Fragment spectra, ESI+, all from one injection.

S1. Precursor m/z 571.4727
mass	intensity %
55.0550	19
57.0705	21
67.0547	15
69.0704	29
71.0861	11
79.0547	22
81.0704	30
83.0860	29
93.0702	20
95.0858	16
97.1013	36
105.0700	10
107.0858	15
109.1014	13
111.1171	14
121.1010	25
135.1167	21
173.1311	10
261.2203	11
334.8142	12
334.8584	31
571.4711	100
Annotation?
Best ion formula, uncertain: C37H63O4+. Eluted at 6.7 min.
Fragment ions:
- m/z 55.0550 C4H7+
- m/z 57.0705 C4H9+
- m/z 67.0547 C5H7+
- m/z 69.0704 C5H9+
- m/z 71.0861 C5H11+
- m/z 79.0547 C6H7+
- m/z 81.0704 C6H9+
- m/z 83.0860 C6H11+
- m/z 93.0702 C7H9+
- m/z 95.0858 C7H11+
- m/z 97.1013 C7H13+
- m/z 105.0700 C8H9+
- m/z 107.0858 C8H11+
- m/z 109.1014 C8H13+
- m/z 111.1171 C8H15+
- m/z 121.1010 C9H13+
- m/z 135.1167 C10H15+
- m/z 571.4711 C37H63O4+ precursor

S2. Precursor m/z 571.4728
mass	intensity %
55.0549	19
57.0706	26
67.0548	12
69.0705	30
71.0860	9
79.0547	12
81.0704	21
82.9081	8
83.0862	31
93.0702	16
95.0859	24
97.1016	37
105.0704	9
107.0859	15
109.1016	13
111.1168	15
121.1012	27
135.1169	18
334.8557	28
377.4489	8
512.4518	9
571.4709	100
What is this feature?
Best ion formula, uncertain: C37H63O4+. Eluted at 6.6 min.
Fragment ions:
- m/z 55.0549 C4H7+
- m/z 57.0706 C4H9+
- m/z 67.0548 C5H7+
- m/z 69.0705 C5H9+
- m/z 71.0860 C5H11+
- m/z 79.0547 C6H7+
- m/z 81.0704 C6H9+
- m/z 83.0862 C6H11+
- m/z 93.0702 C7H9+
- m/z 95.0859 C7H11+
- m/z 97.1016 C7H13+
- m/z 105.0704 C8H9+
- m/z 107.0859 C8H11+
- m/z 109.1016 C8H13+
- m/z 111.1168 C8H15+
- m/z 121.1012 C9H13+
- m/z 135.1169 C10H15+
- m/z 571.4709 C37H63O4+ precursor

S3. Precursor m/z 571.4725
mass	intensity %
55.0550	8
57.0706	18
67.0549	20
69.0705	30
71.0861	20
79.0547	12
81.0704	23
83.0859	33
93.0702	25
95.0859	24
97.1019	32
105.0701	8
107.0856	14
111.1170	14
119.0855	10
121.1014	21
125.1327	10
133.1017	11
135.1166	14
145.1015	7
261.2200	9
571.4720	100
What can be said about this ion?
Best ion formula, uncertain: C37H63O4+. Eluted at 6.7 min.
Fragment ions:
- m/z 55.0550 C4H7+
- m/z 57.0706 C4H9+
- m/z 67.0549 C5H7+
- m/z 69.0705 C5H9+
- m/z 71.0861 C5H11+
- m/z 79.0547 C6H7+
- m/z 81.0704 C6H9+
- m/z 83.0859 C6H11+
- m/z 93.0702 C7H9+
- m/z 95.0859 C7H11+
- m/z 97.1019 C7H13+
- m/z 105.0701 C8H9+
- m/z 107.0856 C8H11+
- m/z 111.1170 C8H15+
- m/z 119.0855 C9H11+
- m/z 121.1014 C9H13+
- m/z 125.1327 C9H17+
- m/z 133.1017 C10H13+
- m/z 135.1166 C10H15+
- m/z 145.1015 C11H13+
- m/z 571.4720 C37H63O4+ precursor

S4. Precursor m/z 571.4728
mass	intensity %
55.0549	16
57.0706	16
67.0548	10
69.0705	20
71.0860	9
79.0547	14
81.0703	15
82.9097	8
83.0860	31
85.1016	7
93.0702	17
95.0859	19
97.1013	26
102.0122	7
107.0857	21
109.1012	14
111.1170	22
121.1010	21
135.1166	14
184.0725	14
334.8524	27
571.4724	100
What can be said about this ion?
Fragments with one fitting formula: 135.1166 C10H15+, 121.1010 C9H13+, 111.1170 C8H15+, 109.1012 C8H13+, 107.0857 C8H11+, 97.1013 C7H13+, 95.0859 C7H11+, 93.0702 C7H9+, 85.1016 C6H13+, 83.0860 C6H11+, 81.0703 C6H9+, 79.0547 C6H7+, 71.0860 C5H11+. Eluted at 6.6 min.

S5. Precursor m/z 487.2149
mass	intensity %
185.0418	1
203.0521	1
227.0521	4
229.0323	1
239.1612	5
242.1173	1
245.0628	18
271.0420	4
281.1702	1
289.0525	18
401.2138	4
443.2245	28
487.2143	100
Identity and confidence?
Likely formula C21H36O11 ([M+Na]+, ion C21H36NaO11+). Estimated probability 0.81. Eluted at 6.7 min.
Fragment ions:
- m/z 185.0418 C6H10NaO5+
- m/z 227.0521 C8H12NaO6+
- m/z 229.0323 C7H10NaO7+
- m/z 239.1612 C12H24NaO3+
- m/z 245.0628 C8H14NaO7+
- m/z 271.0420 C9H12NaO8+
- m/z 289.0525 C9H14NaO9+
- m/z 443.2245 C20H36NaO9+ loss of CO2
- m/z 487.2143 C21H36NaO11+ precursor

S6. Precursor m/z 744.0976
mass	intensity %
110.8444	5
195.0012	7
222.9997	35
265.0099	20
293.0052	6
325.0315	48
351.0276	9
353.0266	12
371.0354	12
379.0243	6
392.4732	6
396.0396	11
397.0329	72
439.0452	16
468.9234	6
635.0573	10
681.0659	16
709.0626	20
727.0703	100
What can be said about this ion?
Losses from the precursor: NH3 to 727.0703, H2O + NH3 to 709.0626. Formula candidates: C20H31N3O25P+ (94% of fragment height). Eluted at 6.7 min.

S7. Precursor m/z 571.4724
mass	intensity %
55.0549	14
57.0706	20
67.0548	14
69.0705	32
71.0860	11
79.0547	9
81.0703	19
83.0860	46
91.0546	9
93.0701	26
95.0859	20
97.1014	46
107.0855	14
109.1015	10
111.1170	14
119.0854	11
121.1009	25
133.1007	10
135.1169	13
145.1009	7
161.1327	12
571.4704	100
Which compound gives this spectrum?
Best ion formula, uncertain: C37H63O4+. Eluted at 6.8 min.
Fragment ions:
- m/z 55.0549 C4H7+
- m/z 57.0706 C4H9+
- m/z 67.0548 C5H7+
- m/z 69.0705 C5H9+
- m/z 71.0860 C5H11+
- m/z 79.0547 C6H7+
- m/z 81.0703 C6H9+
- m/z 83.0860 C6H11+
- m/z 91.0546 C7H7+
- m/z 93.0701 C7H9+
- m/z 95.0859 C7H11+
- m/z 97.1014 C7H13+
- m/z 107.0855 C8H11+
- m/z 109.1015 C8H13+
- m/z 111.1170 C8H15+
- m/z 119.0854 C9H11+
- m/z 121.1009 C9H13+
- m/z 133.1007 C10H13+
- m/z 135.1169 C10H15+
- m/z 145.1009 C11H13+
- m/z 161.1327 C12H17+
- m/z 571.4704 C37H63O4+ precursor

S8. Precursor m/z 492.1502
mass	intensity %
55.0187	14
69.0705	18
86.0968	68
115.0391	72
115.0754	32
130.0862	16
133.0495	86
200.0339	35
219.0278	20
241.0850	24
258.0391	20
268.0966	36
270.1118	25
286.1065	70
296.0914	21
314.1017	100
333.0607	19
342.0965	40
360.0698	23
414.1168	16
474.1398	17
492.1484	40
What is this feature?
Best ion formula, uncertain: C23H26NO11+. Likely class: Carboxylic acids and derivatives. Estimated probability 0.70. Eluted at 6.8 min.
Fragment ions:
- m/z 55.0187 C3H3O+
- m/z 69.0705 C5H9+
- m/z 86.0968 C5H12N+
- m/z 115.0391 C5H7O3+
- m/z 115.0754 C6H11O2+
- m/z 130.0862 C6H12NO2+
- m/z 133.0495 C5H9O4+
- m/z 200.0339 C11H6NO3+
- m/z 258.0391 C13H8NO5+
- m/z 268.0966 C16H14NO3+
- m/z 270.1118 C16H16NO3+
- m/z 296.0914 C17H14NO4+
- m/z 314.1017 C17H16NO5+
- m/z 333.0607 C16H13O8+
- m/z 360.0698 C14H16O11+•
- m/z 414.1168 C18H22O11+•
- m/z 474.1398 C23H24NO10+ loss of H2O
- m/z 492.1484 C23H26NO11+ precursor

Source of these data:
Source: Cypripedium reginae
MS platform: Orbitrap Fusion
Material: flower
Setting: botanical garden, adult live plants
Project: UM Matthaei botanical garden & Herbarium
Keywords: Plant peptides
MassIVE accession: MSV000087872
